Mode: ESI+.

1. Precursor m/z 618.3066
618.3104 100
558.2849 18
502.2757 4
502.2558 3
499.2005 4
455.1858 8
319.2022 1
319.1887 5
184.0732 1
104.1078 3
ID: Candidate ion formulas, none certain: C36H44NO8+ 0.14. Precursor loses C2H4O2 to 558.2849. By mass alone: 104.1078 C5H14NO+. Retention time: 75 s.

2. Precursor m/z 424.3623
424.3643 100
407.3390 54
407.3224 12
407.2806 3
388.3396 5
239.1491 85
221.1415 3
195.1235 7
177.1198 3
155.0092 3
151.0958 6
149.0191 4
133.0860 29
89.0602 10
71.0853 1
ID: [M+NH4]+ of C22H46O6; probably Laureth-5, CCCCCCCCCCCCOCCOCCOCCOCCOCCO or a near isomer. Class: Organooxygen compounds. Confidence 0.77. Retention time: 99 s.
Chance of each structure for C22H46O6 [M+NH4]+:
  77% Laureth-5, CCCCCCCCCCCCOCCOCCOCCOCCOCCO
  4% CCCCCCCCCCC(C)OCCOCCOCCOCCOCCO
  19% something else

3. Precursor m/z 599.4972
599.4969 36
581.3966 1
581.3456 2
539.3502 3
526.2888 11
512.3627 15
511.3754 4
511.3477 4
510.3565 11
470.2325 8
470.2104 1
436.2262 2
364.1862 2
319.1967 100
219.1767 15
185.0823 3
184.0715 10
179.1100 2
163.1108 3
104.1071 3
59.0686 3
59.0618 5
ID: Best ion formula, uncertain: C34H67N2O6+. Another ion of the same compound would help confirm this. Retention time: 114 s.

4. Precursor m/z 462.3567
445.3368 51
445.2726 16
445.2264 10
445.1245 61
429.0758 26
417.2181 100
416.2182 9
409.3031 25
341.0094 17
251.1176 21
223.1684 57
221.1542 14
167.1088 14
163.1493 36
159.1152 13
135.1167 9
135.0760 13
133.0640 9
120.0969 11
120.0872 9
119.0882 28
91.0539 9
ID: Best ion formula, uncertain: C28H48NO4+. Retention time: 70 s.

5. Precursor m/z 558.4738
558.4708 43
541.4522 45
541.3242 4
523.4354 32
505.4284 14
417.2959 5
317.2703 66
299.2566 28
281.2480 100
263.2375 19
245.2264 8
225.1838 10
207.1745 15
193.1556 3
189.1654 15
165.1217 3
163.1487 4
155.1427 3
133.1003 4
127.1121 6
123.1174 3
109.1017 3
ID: Best ion formula, uncertain: C32H64NO6+. Confidence 0.89. Retention time: 108 s.

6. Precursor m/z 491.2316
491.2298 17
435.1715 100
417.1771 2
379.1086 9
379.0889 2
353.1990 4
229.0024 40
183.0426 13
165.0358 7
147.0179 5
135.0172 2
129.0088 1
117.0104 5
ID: Best ion formula, uncertain: C23H41O7P2+. Confidence 0.59. Retention time: 110 s.

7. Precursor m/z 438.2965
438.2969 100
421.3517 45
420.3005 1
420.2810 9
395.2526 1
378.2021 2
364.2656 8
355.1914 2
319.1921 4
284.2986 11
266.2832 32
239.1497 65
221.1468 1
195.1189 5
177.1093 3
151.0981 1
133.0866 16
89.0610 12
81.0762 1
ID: Composition C21H45NO6P+; not identified further. This scan alone may not settle the call. Retention time: 120 s.

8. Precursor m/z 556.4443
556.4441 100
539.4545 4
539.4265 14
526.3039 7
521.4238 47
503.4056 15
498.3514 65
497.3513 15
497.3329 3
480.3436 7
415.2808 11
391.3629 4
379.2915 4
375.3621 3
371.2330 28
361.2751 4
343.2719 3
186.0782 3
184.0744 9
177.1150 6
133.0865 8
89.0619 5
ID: Best ion formula, uncertain: C28H62NO9+. This scan alone may not settle the call. Retention time: 90 s.

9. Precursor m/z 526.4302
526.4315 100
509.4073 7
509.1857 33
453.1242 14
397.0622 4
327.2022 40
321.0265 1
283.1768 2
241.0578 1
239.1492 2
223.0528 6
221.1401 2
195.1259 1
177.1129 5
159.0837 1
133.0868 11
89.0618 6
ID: Likely formula C27H56O8 ([M+NH4]+, ion C27H60NO8+). Confidence 0.90. Retention time: 116 s.

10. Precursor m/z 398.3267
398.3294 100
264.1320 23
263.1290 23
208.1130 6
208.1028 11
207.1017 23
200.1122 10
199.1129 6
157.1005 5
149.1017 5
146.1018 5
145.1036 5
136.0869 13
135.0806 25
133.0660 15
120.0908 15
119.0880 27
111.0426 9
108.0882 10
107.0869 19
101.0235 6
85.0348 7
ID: By mass alone: 101.0235 C4H5O3+. Retention time: 67 s.

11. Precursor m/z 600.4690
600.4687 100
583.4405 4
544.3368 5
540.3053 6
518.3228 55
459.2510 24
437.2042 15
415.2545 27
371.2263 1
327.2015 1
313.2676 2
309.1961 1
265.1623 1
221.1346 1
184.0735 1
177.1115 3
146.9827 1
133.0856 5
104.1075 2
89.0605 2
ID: Composition C30H66NO10+; not identified further. Retention time: 95 s.

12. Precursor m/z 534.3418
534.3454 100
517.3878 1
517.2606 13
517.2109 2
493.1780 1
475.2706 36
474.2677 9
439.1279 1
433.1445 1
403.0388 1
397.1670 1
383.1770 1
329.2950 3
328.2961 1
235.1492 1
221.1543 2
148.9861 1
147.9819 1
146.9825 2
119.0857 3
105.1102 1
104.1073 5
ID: Precursor loses C3H9N to 475.2706. By mass alone: 119.0857 C9H11+, 104.1073 C5H14NO+. Retention time: 113 s.

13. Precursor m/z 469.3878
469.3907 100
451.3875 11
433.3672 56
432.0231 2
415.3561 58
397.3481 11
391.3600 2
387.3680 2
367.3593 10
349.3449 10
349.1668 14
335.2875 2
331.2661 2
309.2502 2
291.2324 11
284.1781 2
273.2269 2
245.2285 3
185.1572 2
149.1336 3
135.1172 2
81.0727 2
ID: Likely formula C28H52O5 ([M+H]+, ion C28H53O5+). Confidence 0.85. Retention time: 87 s.

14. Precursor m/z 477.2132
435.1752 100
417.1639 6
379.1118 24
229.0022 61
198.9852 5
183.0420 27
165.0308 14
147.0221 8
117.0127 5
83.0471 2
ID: Best ion formula, uncertain: C22H39O7P2+. Retention time: 102 s.

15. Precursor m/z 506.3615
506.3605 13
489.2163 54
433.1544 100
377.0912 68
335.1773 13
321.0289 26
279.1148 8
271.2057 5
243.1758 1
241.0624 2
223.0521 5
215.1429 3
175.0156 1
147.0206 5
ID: Best ion formula, uncertain: C26H53NO6P+. Much of the strong signal is not assigned to this ion. Retention time: 119 s.

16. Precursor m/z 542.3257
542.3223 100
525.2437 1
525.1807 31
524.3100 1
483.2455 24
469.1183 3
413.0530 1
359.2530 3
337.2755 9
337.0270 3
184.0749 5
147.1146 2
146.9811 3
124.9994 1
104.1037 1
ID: Best ion formula, uncertain: C28H49NO7P+. Retention time: 66 s.

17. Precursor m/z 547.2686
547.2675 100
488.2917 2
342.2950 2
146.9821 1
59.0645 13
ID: Best ion formula, uncertain: C25H45N2O7P2+. Another ion of the same compound would help confirm this. Retention time: 123 s.

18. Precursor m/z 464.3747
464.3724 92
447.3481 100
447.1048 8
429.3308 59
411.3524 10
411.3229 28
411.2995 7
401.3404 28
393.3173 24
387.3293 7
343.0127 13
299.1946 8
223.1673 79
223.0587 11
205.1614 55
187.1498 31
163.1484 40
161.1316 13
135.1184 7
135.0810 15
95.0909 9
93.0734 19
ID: Precursor loses NH3 to 447.3481. By mass alone: 163.1484 C12H19+, 135.0810 C9H11O+. Retention time: 100 s.

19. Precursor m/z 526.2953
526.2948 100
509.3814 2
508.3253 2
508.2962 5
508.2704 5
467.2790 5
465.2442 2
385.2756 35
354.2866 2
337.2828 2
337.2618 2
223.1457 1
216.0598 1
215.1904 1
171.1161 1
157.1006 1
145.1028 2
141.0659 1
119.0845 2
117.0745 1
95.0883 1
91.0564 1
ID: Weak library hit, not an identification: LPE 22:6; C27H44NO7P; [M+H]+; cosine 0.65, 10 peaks. Precursor loses C2H8NO4P to 385.2756. Retention time: 74 s.

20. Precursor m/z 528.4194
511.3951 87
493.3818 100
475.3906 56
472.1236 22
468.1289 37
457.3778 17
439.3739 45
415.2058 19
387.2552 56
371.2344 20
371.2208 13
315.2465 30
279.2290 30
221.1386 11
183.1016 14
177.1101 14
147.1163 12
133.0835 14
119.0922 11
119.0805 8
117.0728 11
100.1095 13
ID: Candidate ion formulas, none certain: C29H58N3O3S+ 0.14. Precursor loses NH3 to 511.3951, H2O + NH3 to 493.3818. Retention time: 63 s.

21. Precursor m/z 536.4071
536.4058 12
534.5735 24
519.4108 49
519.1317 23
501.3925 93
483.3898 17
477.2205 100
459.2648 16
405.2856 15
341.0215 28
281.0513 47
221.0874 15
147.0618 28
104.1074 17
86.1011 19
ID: Best ion formula, uncertain: C28H59NO6P+. Retention time: 90 s.

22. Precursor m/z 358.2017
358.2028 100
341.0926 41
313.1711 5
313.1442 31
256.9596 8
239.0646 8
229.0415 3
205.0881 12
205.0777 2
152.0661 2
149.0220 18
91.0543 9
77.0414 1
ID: Precursor loses C2H7N to 313.1442. By mass alone: 91.0543 C7H7+. Possible markers: 91.0543 (benzyl or tropylium). Retention time: 61 s.

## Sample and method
Run type: pooled QC
Method: positive ion mode
Project: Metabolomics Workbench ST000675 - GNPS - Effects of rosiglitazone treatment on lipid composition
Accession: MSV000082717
